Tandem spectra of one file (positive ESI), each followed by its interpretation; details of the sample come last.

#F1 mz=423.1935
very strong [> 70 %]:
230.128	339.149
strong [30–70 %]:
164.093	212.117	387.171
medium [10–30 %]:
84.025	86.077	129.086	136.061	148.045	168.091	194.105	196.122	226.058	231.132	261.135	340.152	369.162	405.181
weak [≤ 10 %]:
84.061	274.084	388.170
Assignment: Losses from the precursor: 2 H2O to 387.171, 3 H2O to 369.162. No formula scored well. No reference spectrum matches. Eluted at 1.0 min.

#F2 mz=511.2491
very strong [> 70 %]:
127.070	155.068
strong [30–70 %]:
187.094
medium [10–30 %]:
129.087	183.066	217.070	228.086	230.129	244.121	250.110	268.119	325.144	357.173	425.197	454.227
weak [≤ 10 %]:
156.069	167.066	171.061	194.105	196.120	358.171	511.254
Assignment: Ion C22H35N6O8+, likely [M+H]+ of C22H34N6O8; structure open. A better scan would help confirm this. Eluted at 1.2 min.
Candidates for C22H34N6O8 [M+H]+, with the chance of each: CC(NC(=O)C1CCCN1C(=O)CNC(=O)C1CC(O)CN1C(=O)C1CCCN1C(=O)CN)C(=O)O 0.45; none of these 0.55

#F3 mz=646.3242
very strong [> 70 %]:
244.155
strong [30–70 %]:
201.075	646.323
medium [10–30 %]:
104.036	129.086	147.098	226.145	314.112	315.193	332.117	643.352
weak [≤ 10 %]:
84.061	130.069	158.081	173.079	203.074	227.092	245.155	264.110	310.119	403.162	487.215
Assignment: Tentatively CSCCC(NC(=O)C(C)NC(=O)C(N)CCC(=O)O)C(=O)NC(C)C(=O)N1CCCC1C(=O)NC(CCCCN)C(=O)O or a related isomer (C27H47N7O9S, [M+H]+). Likely class: Polypeptides. A better scan would help confirm this. Eluted at 1.2 min.
Candidates for C27H47N7O9S [M+H]+, with the chance of each: CSCCC(NC(=O)C(C)NC(=O)C(N)CCC(=O)O)C(=O)NC(C)C(=O)N1CCCC1C(=O)NC(CCCCN)C(=O)O 0.65; none of these 0.35

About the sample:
MS platform: maXis
Strain: Prevotella oralis HGA0225
Medium: reinforced clostridial medium with bile salts
Method: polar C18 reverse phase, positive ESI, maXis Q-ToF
Extract: methanol
Time: 72 h anaerobic incubation
Run type: medium control
Dataset: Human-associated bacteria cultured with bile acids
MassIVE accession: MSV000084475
